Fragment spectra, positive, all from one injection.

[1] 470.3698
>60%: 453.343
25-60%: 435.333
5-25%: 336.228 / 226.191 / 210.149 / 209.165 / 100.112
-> [M+NH4]+ of C24H44N4O4; best candidate, uncertain: O=C1CCCCC(=O)NCCCCCCNC(=O)CCCCC(=O)NCCCCCCN1. Likely class: Lactams. Confidence 0.68. RT = 283 s.
Structure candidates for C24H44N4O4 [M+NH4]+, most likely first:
  O=C1CCCCC(=O)NCCCCCCNC(=O)CCCCC(=O)NCCCCCCN1 (68%)
  something else (32%)
Assigned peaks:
  453.343 C24H45N4O4+ (loss of NH3)
  435.333 C24H43N4O3+ (loss of H2O + NH3)
  226.191 C12H24N3O+
  210.149 C12H20NO2+
  209.165 C12H21N2O+
  100.112 C6H14N+

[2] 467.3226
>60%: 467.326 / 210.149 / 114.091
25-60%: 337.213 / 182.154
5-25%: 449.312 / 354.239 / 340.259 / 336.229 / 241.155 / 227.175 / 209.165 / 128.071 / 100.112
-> Ion C24H43N4O5+, likely [M+H]+ of C24H42N4O5; structure open. Confidence 0.79. RT = 284 s.
Assigned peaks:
  467.326 C24H43N4O5+ precursor
  449.312 C24H41N4O4+ (loss of H2O)
  354.239 C18H32N3O4+
  340.259 C18H34N3O3+
  337.213 C18H29N2O4+
  241.155 C12H21N2O3+
  227.175 C12H23N2O2+
  210.149 C12H20NO2+
  209.165 C12H21N2O+
  182.154 C11H20NO+
  128.071 C6H10NO2+
  114.091 C6H12NO+
  100.112 C6H14N+

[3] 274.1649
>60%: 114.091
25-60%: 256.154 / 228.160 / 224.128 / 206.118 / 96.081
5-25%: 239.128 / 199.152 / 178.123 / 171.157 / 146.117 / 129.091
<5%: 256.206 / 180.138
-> [M+H]+ of C13H23NO5; best candidate, uncertain: 6-[(6-methoxy-6-oxohexyl)amino]-6-oxohexanoic acid, COC(=O)CCCCCNC(=O)CCCCC(=O)O. Likely class: Fatty Acyls. Confidence 0.67. RT = 295 s.
Structure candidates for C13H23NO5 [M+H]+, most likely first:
  6-[(6-methoxy-6-oxohexyl)amino]-6-oxohexanoic acid, COC(=O)CCCCCNC(=O)CCCCC(=O)O (67%)
  something else (33%)
Assigned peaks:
  256.154 C13H22NO4+ (loss of H2O)
  239.128 C13H19O4+ (loss of H2O + NH3)
  228.160 C12H22NO3+ (loss of CH2O2)
  224.128 C12H18NO3+ (loss of CH6O2)
  206.118 C12H16NO2+ (loss of CH8O3)
  180.138 C11H18NO+ (loss of C2H6O4)
  178.123 C11H16NO+ (loss of C2H8O4)
  146.117 C7H16NO2+
  129.091 C7H13O2+
  114.091 C6H12NO+
  96.081 C6H10N+

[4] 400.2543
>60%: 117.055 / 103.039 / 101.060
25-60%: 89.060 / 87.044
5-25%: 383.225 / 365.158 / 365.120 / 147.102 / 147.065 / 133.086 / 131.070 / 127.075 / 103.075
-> Tentative composition C17H38NO9+. Confidence 0.56. RT = 292 s.
Assigned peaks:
  147.102 C7H15O3+
  147.065 C6H11O4+
  133.086 C6H13O3+
  131.070 C6H11O3+
  127.075 C7H11O2+
  117.055 C5H9O3+
  103.075 C5H11O2+
  103.039 C4H7O3+
  101.060 C5H9O2+
  89.060 C4H9O2+
  87.044 C4H7O2+

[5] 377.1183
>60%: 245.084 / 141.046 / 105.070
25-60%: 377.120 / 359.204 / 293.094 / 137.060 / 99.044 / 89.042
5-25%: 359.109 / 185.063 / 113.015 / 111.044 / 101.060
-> Losses from the precursor: H2O to 359.109. Fragments with one fitting formula: 137.060 C8H9O2+, 111.044 C6H7O2+, 105.070 C8H9+, 101.060 C5H9O2+, 99.044 C5H7O2+. RT = 288 s

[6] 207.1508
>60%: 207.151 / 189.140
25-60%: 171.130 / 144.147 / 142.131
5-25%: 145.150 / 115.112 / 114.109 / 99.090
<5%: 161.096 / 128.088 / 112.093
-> Losses from the precursor: H2O to 189.140, 2 H2O to 171.130. RT = 299 s

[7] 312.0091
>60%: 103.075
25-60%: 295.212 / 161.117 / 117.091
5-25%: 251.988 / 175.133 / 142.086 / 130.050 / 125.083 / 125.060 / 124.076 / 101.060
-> Fragments with one fitting formula: 103.075 C5H11O2+, 101.060 C5H9O2+. RT = 295 s

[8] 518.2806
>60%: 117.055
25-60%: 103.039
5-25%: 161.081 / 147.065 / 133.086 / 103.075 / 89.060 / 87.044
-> [M+NH4]+ of C21H40O13; best candidate, uncertain: COC(=O)COCCOCCOCCOCCOCCOCCOCCOCCOCC(=O)O. Confidence 0.67. RT = 295 s.
Structure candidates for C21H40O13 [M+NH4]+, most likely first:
  COC(=O)COCCOCCOCCOCCOCCOCCOCCOCCOCC(=O)O (67%)
  something else (33%)
Assigned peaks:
  161.081 C7H13O4+
  147.065 C6H11O4+
  133.086 C6H13O3+
  117.055 C5H9O3+
  103.075 C5H11O2+
  103.039 C4H7O3+
  89.060 C4H9O2+
  87.044 C4H7O2+

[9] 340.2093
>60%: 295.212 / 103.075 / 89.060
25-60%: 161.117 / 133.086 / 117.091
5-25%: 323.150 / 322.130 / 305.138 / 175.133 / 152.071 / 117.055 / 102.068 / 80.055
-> Fragments with one fitting formula: 161.117 C8H17O3+, 133.086 C6H13O3+, 117.091 C6H13O2+, 117.055 C5H9O3+, 103.075 C5H11O2+, 89.060 C4H9O2+. Possible markers: 133.086 (polyethylene glycol unit), 89.060 (polyethylene glycol unit). RT = 293 s

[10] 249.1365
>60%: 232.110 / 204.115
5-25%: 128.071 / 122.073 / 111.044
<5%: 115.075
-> Ion C11H22ClN2O2+, likely [M+H]+ of C11H21ClN2O2; structure open. Likely class: Fatty Acyls. Confidence 0.87. RT = 289 s.
Structure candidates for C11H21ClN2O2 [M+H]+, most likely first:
  NC(=O)CCCCC(=O)NCCCCCCl (in silico) (21%)
  something else (79%)
Assigned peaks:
  232.110 C11H19ClNO2+ (loss of NH3)
  204.115 C10H19ClNO+ (loss of CH3NO)
  128.071 C6H10NO2+
  122.073 C5H13ClN+
  115.075 C6H11O2+
  111.044 C6H7O2+

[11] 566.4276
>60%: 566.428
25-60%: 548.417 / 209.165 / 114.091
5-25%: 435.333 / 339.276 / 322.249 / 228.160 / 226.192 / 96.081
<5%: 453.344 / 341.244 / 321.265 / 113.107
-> [M+H]+ of C30H55N5O5; best candidate, uncertain: O=C1CCCCCNC(=O)CCCCCNC(=O)CCCCCNC(=O)CCCCCNC(=O)CCCCCN1. Confidence 0.58. RT = 293 s.
Structure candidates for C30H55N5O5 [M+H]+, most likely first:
  O=C1CCCCCNC(=O)CCCCCNC(=O)CCCCCNC(=O)CCCCCNC(=O)CCCCCN1 (58%)
  something else (42%)
Assigned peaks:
  566.428 C30H56N5O5+ precursor
  548.417 C30H54N5O4+ (loss of H2O)
  453.344 C24H45N4O4+
  435.333 C24H43N4O3+
  341.244 C18H33N2O4+
  339.276 C18H35N4O2+
  322.249 C18H32N3O2+
  228.160 C12H22NO3+
  226.192 C12H24N3O+
  209.165 C12H21N2O+
  114.091 C6H12NO+
  113.107 C6H13N2+
  96.081 C6H10N+

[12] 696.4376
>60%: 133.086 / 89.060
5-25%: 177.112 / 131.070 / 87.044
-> Likely HO-PEG15-OH, OCCOCCOCCOCCOCCOCCOCCOCCOCCOCCOCCOCCOCCOCCOCCO (C30H62O16, [M+NH4]+). Likely class: Organooxygen compounds. Confidence 0.89. RT = 294 s.
Structure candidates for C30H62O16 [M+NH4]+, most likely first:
  HO-PEG15-OH, OCCOCCOCCOCCOCCOCCOCCOCCOCCOCCOCCOCCOCCOCCOCCO (89%)
  something else (11%)
Assigned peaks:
  177.112 C8H17O4+
  133.086 C6H13O3+
  131.070 C6H11O3+
  89.060 C4H9O2+
  87.044 C4H7O2+

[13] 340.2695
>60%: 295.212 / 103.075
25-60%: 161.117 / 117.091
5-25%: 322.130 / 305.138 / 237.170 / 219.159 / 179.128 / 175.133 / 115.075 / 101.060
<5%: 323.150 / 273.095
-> Tentative composition C16H38NO6+. Confidence 0.53. RT = 287 s.
Assigned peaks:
  295.212 C14H31O6+ (loss of C2H7N)
  237.170 C11H25O5+
  179.128 C8H19O4+
  175.133 C9H19O3+
  161.117 C8H17O3+
  117.091 C6H13O2+
  115.075 C6H11O2+
  103.075 C5H11O2+
  101.060 C5H9O2+

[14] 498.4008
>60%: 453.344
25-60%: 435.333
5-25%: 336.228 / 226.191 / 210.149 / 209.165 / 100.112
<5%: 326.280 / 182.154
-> Tentative composition C25H56NO8+. This spectrum alone may not be enough to confirm it. Confidence 0.62. RT = 282 s.
Structure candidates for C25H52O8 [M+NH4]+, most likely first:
  CCCCCCCCCCCOCCOCCOCCOCCOCCOCCOCCO (35%)
  something else (65%)
Assigned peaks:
  453.344 C23H49O8+ (loss of C2H7N)
  435.333 C23H47O7+ (loss of C2H9NO)
  210.149 C12H20NO2+
  182.154 C11H20NO+

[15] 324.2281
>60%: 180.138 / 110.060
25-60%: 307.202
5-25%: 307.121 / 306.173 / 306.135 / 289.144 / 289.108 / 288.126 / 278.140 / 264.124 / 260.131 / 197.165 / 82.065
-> Tentative composition C17H30N3O3+. This spectrum alone may not be enough to confirm it. Confidence 0.60. RT = 286 s.
Assigned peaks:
  307.202 C17H27N2O3+ (loss of NH3)
  197.165 C11H21N2O+
  180.138 C11H18NO+
  110.060 C6H8NO+
  82.065 C5H8N+

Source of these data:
Source given for the study: environmental samples
Mass spectrometer: Q Exactive
Study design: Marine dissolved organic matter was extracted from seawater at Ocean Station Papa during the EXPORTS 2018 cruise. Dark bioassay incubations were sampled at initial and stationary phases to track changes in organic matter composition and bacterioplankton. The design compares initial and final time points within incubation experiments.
This injection: setting: dark incubation experiment; extract: PPL solid-phase extraction, methanol eluate; material: seawater dissolved organic matter extract
Data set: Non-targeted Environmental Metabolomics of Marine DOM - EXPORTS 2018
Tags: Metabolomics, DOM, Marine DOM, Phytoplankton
